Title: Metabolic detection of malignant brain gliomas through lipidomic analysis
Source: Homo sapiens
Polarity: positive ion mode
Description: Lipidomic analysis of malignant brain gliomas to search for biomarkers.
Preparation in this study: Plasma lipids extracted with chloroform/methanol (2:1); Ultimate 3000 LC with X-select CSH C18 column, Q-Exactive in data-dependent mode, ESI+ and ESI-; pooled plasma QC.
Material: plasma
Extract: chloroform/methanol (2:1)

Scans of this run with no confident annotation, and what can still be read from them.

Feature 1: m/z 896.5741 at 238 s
[86.097, 22][C5H12N+] [104.107, 3] [125.000, 10][C2H6O4P+] [184.073, 100] [185.077, 5] [645.505, 3] [677.472, 3] [678.503, 4] [828.569, 2] [838.570, 4] [896.575, 12][C52H83NO9P+ (precursor)].
Call: Probably PC 44:11;O, C52H82NO9P, as [M+H]+.

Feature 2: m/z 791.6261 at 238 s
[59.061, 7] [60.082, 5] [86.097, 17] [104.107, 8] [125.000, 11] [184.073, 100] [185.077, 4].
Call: Fragments with one fitting formula: 104.107 C5H14NO+, 86.097 C5H12N+, 59.061 C2H7N2+. No formula scored well. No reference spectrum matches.

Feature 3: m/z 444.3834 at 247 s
[59.061, 48] [71.086, 16][C5H11+] [81.070, 19][C6H9+] [83.086, 13][C6H11+] [95.086, 24][C7H11+] [105.070, 18][C8H9+] [107.086, 14][C8H11+] [159.117, 42][C12H15+] [367.335, 52][C27H43+ (loss of C2H7NO2)] [384.362, 42][C27H46N+ (loss of C2H4O2)] [402.373, 16][C27H48NO+ (loss of C2H2O)] [426.373, 100][C29H48NO+ (loss of H2O)] [427.376, 19] [444.384, 38][C29H50NO2+ (precursor)].
Call: Ion formula probably C29H50NO2+. Class: Steroids and steroid derivatives.

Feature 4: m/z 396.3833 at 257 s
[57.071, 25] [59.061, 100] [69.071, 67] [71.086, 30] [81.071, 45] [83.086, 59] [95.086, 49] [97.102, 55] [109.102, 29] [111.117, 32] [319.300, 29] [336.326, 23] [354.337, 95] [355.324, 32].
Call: Neutral losses: C3H6 to 354.337. Fragments with one fitting formula: 111.117 C8H15+, 109.102 C8H13+, 97.102 C7H13+, 95.086 C7H11+, 83.086 C6H11+, 81.071 C6H9+, 71.086 C5H11+, 69.071 C5H9+, 59.061 C2H7N2+, 57.071 C4H9+. No formula scored well. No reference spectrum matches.

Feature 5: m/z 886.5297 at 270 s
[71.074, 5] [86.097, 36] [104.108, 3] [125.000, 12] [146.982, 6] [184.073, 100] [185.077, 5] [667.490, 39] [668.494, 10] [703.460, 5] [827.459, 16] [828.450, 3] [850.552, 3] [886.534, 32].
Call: Neutral losses: C3H9N to 827.459. Fragments with one fitting formula: 86.097 C5H12N+. No formula scored well. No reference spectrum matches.

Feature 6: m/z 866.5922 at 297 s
[60.082, 4] [86.097, 22][C5H12N+] [104.107, 3] [125.000, 11][C2H6O4P+] [184.073, 100] [185.077, 5] [866.585, 12][C48H85NO10P+ (precursor)].
Call: Tentatively the lipid PC 40:6;O2 (C48H84NO10P, [M+H]+).

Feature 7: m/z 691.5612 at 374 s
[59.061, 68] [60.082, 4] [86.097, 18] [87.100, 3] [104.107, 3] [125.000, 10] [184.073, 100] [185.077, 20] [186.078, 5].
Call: Fragments with one fitting formula: 86.097 C5H12N+, 59.061 C2H7N2+. No formula scored well. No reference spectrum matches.

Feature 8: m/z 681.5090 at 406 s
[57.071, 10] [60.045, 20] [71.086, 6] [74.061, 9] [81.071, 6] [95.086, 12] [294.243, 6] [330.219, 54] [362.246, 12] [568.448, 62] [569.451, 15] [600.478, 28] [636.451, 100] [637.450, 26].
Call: Neutral losses: C2H7N to 636.451. Fragments with one fitting formula: 95.086 C7H11+, 81.071 C6H9+, 74.061 C3H8NO+, 71.086 C5H11+, 60.045 C2H6NO+, 57.071 C4H9+. No formula scored well. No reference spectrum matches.

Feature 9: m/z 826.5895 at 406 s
[60.082, 4] [86.097, 16][C5H12N+] [125.000, 8][C2H6O4P+] [184.073, 100] [185.077, 3].
Call: C46H85NO9P+; most likely C46H84NO9P as [M+H]+. No structure assigned. Class: Glycerophospholipids.

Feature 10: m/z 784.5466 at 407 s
[57.071, 12][C4H9+] [69.071, 15][C5H9+] [71.086, 16][C5H11+] [79.055, 12][C6H7+] [86.097, 24][C5H12N+] [91.932, 16] [93.070, 12][C7H9+] [95.086, 16][C7H11+] [125.000, 12][C2H6O4P+] [131.086, 13][C10H11+] [184.073, 100] [341.304, 39][C21H41O3+] [625.519, 21] [643.529, 44][C41H71O5+].
Call: Ion formula probably C43H79NO9P+. Class: Glycerophospholipids.

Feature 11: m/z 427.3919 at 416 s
[69.071, 5][C5H9+] [71.086, 8][C5H11+] [81.070, 6][C6H9+] [83.086, 5][C6H11+] [95.086, 15][C7H11+] [111.045, 5] [123.081, 35][C8H11O+] [135.117, 5][C10H15+] [159.117, 11][C12H15+] [165.091, 12] [367.336, 7][C27H43+ (loss of C3H8O)] [385.346, 100][C27H45O+ (loss of C3H6)] [386.350, 18] [427.394, 52][C30H51O+ (precursor)].
Call: Ion formula probably C30H51O+.
Chance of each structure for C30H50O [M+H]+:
obtusifoliol, C=C(CCC(C)C1CCC2(C)C3=C(CCC12C)C1(C)CCC(O)C(C)C1CC3)C(C)C 12%
CC(C)CCC(C(C)C)C(C)C1CCC2C3CC=C4CC(=O)CCC4(C)C3CCC12C 8%
CC(C)CCCC(C)C1CCC2C3CCC4CC5(CCC5=O)CCC4(C)C3CCC12C 4%
none of these 76%

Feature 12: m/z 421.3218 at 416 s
[59.061, 29] [69.071, 35][C5H9+] [71.086, 29][C5H11+] [81.070, 36][C6H9+] [83.086, 31][C6H11+] [95.086, 66][C7H11+] [109.102, 44][C8H13+] [159.117, 52][C12H15+] [185.133, 37][C14H17+] [199.148, 36][C15H19+] [367.336, 100][C27H43+ (loss of H3ClO)] [385.346, 55][C27H45O+ (loss of HCl)] [403.312, 33][C27H44Cl+ (loss of H2O)] [421.322, 82][C27H46ClO+ (precursor)].
Call: Ion formula probably C27H46ClO+.

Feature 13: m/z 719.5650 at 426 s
[60.082, 4] [86.097, 17][C5H12N+] [125.000, 8][C2H6O4P+] [184.073, 100] [185.077, 3] [719.569, 16][C39H80N2O7P+ (precursor)].
Call: C39H80N2O7P+; most likely C39H79N2O7P as [M+H]+. No structure assigned.

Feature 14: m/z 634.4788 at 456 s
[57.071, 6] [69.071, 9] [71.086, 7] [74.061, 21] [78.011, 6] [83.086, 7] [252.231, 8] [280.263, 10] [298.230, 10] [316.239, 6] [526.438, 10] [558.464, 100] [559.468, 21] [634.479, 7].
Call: Candidate ion formulas, none certain: C36H64N3O6+ (score 0.54, explains 100%). If right, neutral C36H63N3O6, [M+H]+. If C36H64N3O6+: peaks explained: 558.464 C34H60N3O3+, 526.438 C33H56N3O2+, 316.239 C19H30N3O+, 280.263 C18H34NO+, 252.231 C16H30NO+, 83.086 C6H11+, 74.061 C3H8NO+, 71.086 C5H11+, 69.071 C5H9+, 57.071 C4H9+. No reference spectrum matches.

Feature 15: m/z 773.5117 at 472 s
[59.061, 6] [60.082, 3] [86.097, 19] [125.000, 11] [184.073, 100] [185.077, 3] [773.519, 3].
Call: Fragments with one fitting formula: 86.097 C5H12N+, 59.061 C2H7N2+. No formula scored well. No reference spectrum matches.

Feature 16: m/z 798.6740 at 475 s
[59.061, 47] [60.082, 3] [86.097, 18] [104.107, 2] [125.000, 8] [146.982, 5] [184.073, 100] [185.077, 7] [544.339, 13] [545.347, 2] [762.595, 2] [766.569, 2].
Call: Fragments with one fitting formula: 86.097 C5H12N+, 59.061 C2H7N2+. No formula scored well. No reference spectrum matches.

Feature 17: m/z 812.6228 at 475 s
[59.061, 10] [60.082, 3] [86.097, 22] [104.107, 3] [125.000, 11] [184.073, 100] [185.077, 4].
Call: Fragments with one fitting formula: 86.097 C5H12N+, 59.061 C2H7N2+. No formula scored well. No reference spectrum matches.

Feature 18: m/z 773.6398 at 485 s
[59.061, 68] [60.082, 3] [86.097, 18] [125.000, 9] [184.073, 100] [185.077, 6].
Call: Fragments with one fitting formula: 86.097 C5H12N+, 59.061 C2H7N2+. No formula scored well. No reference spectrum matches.

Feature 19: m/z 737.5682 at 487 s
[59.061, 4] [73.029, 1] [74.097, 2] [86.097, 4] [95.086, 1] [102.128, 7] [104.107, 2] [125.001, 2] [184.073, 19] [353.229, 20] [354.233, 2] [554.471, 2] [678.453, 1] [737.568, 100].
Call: Fragments with one fitting formula: 104.107 C5H14NO+, 102.128 C6H16N+, 95.086 C7H11+, 86.097 C5H12N+, 74.097 C4H12N+, 73.029 C3H5O2+, 59.061 C2H7N2+. No formula scored well. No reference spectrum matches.

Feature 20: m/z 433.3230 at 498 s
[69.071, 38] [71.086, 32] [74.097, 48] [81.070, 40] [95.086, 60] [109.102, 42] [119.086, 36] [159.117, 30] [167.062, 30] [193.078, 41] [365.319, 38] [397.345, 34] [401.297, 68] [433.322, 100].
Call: Neutral losses: CH4O to 401.297. Fragments with one fitting formula: 159.117 C12H15+, 119.086 C9H11+, 109.102 C8H13+, 95.086 C7H11+, 81.070 C6H9+, 74.097 C4H12N+, 71.086 C5H11+, 69.071 C5H9+. No formula scored well. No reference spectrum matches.

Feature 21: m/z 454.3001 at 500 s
[56.050, 10][C3H6N+] [69.071, 5][C5H9+] [71.086, 5][C5H11+] [81.071, 8][C6H9+] [83.086, 5][C6H11+] [95.086, 9][C7H11+] [109.101, 5][C8H13+] [157.101, 5][C12H13+] [193.077, 6][C12H14Cl+] [413.267, 27] [414.271, 5] [418.323, 100][C27H45ClN+ (loss of HCl)] [419.326, 21] [454.300, 39][C27H46Cl2N+ (precursor)].
Call: Ion formula probably C27H46Cl2N+.

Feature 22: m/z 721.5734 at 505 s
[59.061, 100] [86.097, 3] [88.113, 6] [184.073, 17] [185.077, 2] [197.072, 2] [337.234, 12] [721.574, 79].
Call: Fragments with one fitting formula: 88.113 C5H14N+, 59.061 C2H7N2+. No formula scored well. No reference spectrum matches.

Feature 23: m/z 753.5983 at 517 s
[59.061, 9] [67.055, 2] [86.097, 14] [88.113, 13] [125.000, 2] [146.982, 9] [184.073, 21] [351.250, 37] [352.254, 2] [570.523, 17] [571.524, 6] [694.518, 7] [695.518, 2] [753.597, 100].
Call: Fragments with one fitting formula: 88.113 C5H14N+, 86.097 C5H12N+, 59.061 C2H7N2+. No formula scored well. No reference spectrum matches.

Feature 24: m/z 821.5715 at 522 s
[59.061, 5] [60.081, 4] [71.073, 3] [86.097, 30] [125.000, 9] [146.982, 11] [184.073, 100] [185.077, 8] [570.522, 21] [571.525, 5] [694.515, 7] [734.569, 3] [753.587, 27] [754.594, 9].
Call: Fragments with one fitting formula: 86.097 C5H12N+, 59.061 C2H7N2+. No formula scored well. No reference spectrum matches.

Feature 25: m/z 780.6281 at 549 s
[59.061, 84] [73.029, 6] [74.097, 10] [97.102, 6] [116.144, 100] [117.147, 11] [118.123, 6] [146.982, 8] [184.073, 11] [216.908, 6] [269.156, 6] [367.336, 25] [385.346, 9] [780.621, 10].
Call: Fragments with one fitting formula: 118.123 C6H16NO+, 116.144 C7H18N+, 97.102 C7H13+, 74.097 C4H12N+, 73.029 C3H5O2+, 59.061 C2H7N2+. No formula scored well. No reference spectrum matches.

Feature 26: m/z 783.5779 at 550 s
[60.082, 4][C3H10N+] [86.097, 21][C5H12N+] [104.107, 3] [125.000, 11] [184.073, 100] [496.341, 3] [765.566, 7][C42H83KN2O5P+ (loss of H2O)].
Call: Probably SM 37:1;O2, C42H85N2O6P, as [M+K]+. Another ion of the same compound would help confirm this.

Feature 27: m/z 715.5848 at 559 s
[73.029, 21][C3H5O2+] [81.071, 33][C6H9+] [85.102, 21][C6H13+] [95.086, 37][C7H11+] [105.071, 29][C8H9+] [109.101, 15][C8H13+] [159.117, 44][C12H15+] [161.132, 12][C12H17+] [295.226, 87][C18H31O3+] [313.237, 22][C18H33O4+] [331.248, 23][C18H35O5+] [367.335, 100][C27H43+] [368.342, 18] [385.345, 99][C27H45O+].
Call: Ion formula probably C45H79O6+.

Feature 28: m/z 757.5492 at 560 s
[59.061, 43][C2H7N2+] [73.048, 9] [81.070, 4] [86.097, 26][C5H12N+] [91.058, 9] [125.000, 10][C2H6O4P+] [146.982, 14] [167.055, 3] [184.073, 100] [299.062, 13] [319.223, 16][C15H31N2O5+] [337.233, 4] [721.570, 22] [757.544, 31][C41H78N2O8P+ (precursor)].
Call: C41H78N2O8P+; most likely C41H74NO8P as [M+NH4]+. No structure assigned.

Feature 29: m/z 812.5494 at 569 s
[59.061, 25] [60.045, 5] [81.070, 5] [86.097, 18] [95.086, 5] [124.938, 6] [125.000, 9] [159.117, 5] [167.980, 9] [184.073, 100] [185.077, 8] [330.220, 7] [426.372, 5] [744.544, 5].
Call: Fragments with one fitting formula: 95.086 C7H11+, 86.097 C5H12N+, 81.070 C6H9+, 60.045 C2H6NO+, 59.061 C2H7N2+. No formula scored well. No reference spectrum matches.
